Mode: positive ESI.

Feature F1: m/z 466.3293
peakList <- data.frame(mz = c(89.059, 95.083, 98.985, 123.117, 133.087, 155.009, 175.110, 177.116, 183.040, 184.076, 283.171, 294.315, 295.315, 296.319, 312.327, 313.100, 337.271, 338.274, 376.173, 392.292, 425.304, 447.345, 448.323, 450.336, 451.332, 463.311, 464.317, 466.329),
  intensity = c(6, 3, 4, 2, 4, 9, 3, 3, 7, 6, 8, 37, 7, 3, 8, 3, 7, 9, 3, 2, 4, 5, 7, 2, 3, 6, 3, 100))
Likely the lipid LPE O-18:1 (C23H48NO6P, [M+H]+). tR 515 s.

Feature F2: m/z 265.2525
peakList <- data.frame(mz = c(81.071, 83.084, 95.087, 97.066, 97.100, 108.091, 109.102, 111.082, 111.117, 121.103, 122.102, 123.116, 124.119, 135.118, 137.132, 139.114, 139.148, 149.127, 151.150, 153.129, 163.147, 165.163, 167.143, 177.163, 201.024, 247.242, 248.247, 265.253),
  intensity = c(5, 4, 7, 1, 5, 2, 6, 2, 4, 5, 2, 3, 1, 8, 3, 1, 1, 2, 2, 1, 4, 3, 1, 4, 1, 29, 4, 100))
C18H33O+; most likely C18H34O2 as [M+H-H2O]+. No structure assigned. This scan alone may not settle the call. (p = 0.79). tR 511 s.
Fragment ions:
- 265.253 precursor
- 247.242 C18H31+ loss of H2O
- 177.163 C13H21+ loss of C5H12O
- 167.143 C11H19O+ loss of C7H14
- 165.163 C12H21+
- 139.148 C10H19+
- 137.132 C10H17+
- 135.118 C10H15+
- 111.117 C8H15+
- 109.102 C8H13+
- 97.066 C6H9O+
- 81.071 C6H9+

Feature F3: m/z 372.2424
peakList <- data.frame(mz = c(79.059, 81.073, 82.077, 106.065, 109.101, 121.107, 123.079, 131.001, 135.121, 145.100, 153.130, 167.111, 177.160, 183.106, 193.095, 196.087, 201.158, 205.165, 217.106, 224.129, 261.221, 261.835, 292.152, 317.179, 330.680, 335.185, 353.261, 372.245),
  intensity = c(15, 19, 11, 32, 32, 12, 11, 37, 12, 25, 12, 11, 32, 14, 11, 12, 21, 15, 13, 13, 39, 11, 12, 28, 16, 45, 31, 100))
Low-mass fragments fit 109.101 C8H13+, 106.065 C7H8N+. tR 517 s.

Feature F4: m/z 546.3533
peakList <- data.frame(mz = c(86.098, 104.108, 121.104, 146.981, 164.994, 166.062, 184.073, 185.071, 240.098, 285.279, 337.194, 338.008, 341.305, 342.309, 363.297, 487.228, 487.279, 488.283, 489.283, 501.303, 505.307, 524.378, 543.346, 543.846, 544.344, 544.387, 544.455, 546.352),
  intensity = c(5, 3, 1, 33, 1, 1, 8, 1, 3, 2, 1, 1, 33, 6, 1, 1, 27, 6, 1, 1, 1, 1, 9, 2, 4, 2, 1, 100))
Tentatively the lipid LPC 18:0 (C26H54NO7P, [M+Na]+). (p = 0.51). tR 498 s.
Fragment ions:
- 546.352 precursor
- 487.279 C23H45NaO7P+ loss of C3H9N
- 341.305 C21H41O3+
- 285.279 C18H37O2+
- 146.981 C2H5NaO4P+

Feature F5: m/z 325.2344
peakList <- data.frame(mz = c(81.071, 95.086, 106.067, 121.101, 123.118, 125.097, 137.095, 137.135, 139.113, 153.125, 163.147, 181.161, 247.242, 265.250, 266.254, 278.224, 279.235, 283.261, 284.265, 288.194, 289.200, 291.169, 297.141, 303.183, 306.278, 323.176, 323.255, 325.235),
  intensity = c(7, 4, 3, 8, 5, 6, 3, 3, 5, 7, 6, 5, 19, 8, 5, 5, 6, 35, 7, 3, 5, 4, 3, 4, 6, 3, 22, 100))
The ion is C17H34NaO4+. This ion alone may not settle the call. tR 513 s.

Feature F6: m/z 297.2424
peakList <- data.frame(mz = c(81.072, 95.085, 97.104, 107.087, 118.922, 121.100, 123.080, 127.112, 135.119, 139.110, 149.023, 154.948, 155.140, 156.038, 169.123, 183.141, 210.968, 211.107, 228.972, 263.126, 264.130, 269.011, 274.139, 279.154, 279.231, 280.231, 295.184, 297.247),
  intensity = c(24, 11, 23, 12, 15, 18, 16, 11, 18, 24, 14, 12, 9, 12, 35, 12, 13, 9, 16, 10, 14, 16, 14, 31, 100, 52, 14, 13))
The ion is C18H33O3+. Some main peaks are unassigned, so the spectrum may be mixed. tR 499 s.

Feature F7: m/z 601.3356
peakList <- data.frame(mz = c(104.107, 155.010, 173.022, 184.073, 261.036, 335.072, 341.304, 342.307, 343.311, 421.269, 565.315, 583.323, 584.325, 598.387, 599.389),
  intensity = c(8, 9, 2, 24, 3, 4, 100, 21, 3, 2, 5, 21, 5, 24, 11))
Likely the lipid LPI 18:0 (C27H53O12P, [M+H]+). (p = 0.81). tR 500 s.
Fragment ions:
- 583.323 C27H52O11P+ loss of H2O
- 565.315 C27H50O10P+ loss of 2 H2O
- 341.304 C21H41O3+
- 184.073 C9H12O4+•
- 155.010 C3H8O5P+

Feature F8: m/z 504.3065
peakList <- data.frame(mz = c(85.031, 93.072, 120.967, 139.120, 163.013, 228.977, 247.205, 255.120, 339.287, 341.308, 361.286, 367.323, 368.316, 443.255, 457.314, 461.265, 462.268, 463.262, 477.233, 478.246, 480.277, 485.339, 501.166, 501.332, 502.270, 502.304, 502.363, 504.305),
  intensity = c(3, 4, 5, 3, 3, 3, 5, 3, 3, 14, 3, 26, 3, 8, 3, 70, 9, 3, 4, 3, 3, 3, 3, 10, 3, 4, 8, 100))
Likely the lipid LPE 18:0 (C23H48NO7P, [M+Na]+). (p = 0.70). tR 507 s.
Fragment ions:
- 504.305 precursor
- 461.265 C21H43NaO7P+ loss of C2H5N
- 443.255 C21H41NaO6P+ loss of C2H7NO
- 339.287 C19H40NaO3+
- 163.013 C3H9NaO4P+

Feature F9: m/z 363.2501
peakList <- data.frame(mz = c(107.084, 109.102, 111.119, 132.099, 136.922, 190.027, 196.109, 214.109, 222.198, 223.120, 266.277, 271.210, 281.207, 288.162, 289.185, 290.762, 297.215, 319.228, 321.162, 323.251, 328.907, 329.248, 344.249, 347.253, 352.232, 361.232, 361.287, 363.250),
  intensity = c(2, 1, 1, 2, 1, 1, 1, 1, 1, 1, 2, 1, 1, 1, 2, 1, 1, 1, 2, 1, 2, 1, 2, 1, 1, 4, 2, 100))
Tentative composition C20H36NaO4+. This scan alone may not settle the call. tR 514 s.

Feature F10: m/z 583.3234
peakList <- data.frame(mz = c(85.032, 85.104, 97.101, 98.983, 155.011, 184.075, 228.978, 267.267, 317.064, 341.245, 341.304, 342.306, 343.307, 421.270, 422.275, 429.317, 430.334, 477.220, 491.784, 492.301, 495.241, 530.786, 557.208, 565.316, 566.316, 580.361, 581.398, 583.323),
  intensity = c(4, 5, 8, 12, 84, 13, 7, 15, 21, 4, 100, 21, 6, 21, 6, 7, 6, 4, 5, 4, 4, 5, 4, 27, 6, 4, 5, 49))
Likely the lipid LPI 18:0 (C27H53O12P, [M+H-H2O]+). (p = 0.79). tR 500 s.
Fragment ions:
- 583.323 precursor
- 565.316 C27H50O10P+ loss of H2O
- 421.270 C21H42O6P+
- 341.304 C21H41O3+
- 341.245 C16H38O5P+
- 317.064 C9H18O10P+
- 155.011 C3H8O5P+
- 97.101 C7H13+

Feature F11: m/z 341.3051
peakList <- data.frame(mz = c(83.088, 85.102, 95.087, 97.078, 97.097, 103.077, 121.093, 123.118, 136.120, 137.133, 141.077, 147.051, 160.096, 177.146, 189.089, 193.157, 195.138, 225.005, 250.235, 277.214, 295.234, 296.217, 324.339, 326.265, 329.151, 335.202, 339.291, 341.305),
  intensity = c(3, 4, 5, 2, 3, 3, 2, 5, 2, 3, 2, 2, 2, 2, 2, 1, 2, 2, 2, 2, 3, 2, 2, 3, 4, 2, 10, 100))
Tentative composition C21H41O3+. tR 495 s.

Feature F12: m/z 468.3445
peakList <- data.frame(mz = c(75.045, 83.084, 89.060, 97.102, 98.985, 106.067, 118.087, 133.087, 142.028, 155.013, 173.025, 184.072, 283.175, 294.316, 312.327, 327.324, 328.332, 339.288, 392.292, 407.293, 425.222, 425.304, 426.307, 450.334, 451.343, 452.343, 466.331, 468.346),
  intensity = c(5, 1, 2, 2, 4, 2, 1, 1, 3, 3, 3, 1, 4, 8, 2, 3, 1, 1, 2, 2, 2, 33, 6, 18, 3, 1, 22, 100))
Likely the lipid LPE O-18:0 (C23H50NO6P, [M+H]+). (p = 0.73). tR 516 s.
Fragment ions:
- 468.346 precursor
- 450.334 C23H49NO5P+ loss of H2O
- 425.304 C21H46O6P+ loss of C2H5N
- 407.293 C21H44O5P+ loss of C2H7NO
- 392.292 C20H43NO4P+ loss of C3H8O2
- 312.327 C20H42NO+
- 294.316 C20H40N+
- 98.985 H4O4P+
- 97.102 C7H13+
- 75.045 C3H7O2+

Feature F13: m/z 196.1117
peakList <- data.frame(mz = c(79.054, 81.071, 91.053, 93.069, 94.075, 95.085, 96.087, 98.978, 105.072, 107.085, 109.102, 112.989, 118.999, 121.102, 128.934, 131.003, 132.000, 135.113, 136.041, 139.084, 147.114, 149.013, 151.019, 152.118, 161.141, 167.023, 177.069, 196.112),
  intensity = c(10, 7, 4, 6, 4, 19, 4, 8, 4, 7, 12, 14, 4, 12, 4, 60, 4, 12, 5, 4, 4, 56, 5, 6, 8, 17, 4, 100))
Tentative composition C14H14N+. Possibly formed in the source. Some main peaks are unassigned, so the spectrum may be mixed. tR 516 s.

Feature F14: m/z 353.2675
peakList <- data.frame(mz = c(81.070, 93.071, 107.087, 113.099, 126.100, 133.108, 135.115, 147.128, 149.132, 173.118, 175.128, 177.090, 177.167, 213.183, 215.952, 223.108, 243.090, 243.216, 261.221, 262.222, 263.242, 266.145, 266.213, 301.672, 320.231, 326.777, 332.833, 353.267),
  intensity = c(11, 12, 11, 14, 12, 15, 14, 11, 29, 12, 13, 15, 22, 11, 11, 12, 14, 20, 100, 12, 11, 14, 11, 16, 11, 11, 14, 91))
Tentative composition C21H37O4+. tR 518 s.

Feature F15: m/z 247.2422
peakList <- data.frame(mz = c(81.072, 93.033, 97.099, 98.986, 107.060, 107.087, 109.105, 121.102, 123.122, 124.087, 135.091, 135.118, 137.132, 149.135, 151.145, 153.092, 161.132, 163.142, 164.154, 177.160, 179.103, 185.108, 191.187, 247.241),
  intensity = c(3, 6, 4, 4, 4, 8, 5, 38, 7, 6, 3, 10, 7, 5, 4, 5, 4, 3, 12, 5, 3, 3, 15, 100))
Low-mass fragments fit 161.132 C12H17+, 137.132 C10H17+, 121.102 C9H13+. tR 512 s.

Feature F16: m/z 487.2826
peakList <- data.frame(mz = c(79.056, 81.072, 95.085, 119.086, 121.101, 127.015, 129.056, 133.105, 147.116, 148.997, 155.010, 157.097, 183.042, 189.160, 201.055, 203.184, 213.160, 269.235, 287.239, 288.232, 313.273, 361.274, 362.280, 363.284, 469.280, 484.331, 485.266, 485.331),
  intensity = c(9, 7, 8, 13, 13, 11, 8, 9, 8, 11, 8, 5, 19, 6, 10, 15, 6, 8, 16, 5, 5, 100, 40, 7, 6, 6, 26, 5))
Tentative composition C25H44O7P+. Possibly formed in the source. (p = 0.61). tR 501 s.
Fragment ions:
- 361.274 C23H37O3+
- 313.273 C19H37O3+
- 201.055 C12H9O3+
- 183.042 C5H12O5P+
- 155.010 C3H8O5P+
- 121.101 C9H13+
- 119.086 C9H11+
- 95.085 C7H11+

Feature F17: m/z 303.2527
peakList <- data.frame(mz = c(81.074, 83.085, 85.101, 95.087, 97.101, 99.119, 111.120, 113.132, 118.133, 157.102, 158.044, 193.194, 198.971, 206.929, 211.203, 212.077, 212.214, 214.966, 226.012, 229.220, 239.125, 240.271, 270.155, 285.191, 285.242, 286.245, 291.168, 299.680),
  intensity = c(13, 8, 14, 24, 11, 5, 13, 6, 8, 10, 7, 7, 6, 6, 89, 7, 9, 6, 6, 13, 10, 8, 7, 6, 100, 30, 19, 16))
The ion is C17H35O4+. This scan alone may not settle the call. Some main peaks are unassigned, so the spectrum may be mixed. tR 514 s.

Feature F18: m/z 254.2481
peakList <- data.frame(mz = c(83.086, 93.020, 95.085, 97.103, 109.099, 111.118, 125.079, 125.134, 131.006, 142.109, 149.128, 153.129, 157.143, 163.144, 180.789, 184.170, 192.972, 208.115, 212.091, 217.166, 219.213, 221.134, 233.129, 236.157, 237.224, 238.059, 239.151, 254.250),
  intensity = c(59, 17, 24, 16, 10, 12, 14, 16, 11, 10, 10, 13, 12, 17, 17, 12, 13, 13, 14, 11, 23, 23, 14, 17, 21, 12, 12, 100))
Mass differences fit H2O + NH3 to 219.213. Low-mass fragments fit 111.118 C8H15+, 95.085 C7H11+. tR 516 s.

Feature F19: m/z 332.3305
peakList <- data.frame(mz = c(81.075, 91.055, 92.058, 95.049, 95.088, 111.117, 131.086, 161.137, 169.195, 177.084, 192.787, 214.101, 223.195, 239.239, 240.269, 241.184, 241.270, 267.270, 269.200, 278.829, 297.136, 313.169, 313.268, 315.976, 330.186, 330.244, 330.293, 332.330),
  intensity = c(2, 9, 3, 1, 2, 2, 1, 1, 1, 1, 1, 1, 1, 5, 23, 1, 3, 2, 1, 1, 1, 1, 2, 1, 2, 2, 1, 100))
Tentatively Benzyl-dimethyl-tetradecylammonium, CCCCCCCCCCCCCC[N+](C)(C)Cc1ccccc1 or a related isomer (C23H42N, [M]+). Likely class: Benzene and substituted derivatives. (p = 0.56). tR 495 s.
Possible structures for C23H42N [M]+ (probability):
- 0.56 Benzyl-dimethyl-tetradecylammonium, CCCCCCCCCCCCCC[N+](C)(C)Cc1ccccc1
- 0.44 other
Fragment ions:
- 332.330 precursor
- 240.269 C16H34N+ loss of C7H8
- 169.195 C12H25+
- 131.086 C10H11+
- 111.117 C8H15+
- 91.055 C7H7+

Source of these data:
Organism or sample type: Mus musculus
Acquired on: maXis
Preparation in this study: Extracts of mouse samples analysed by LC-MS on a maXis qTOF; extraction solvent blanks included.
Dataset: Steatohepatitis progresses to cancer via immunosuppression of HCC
Tags: HCC, NAFLD, NASH
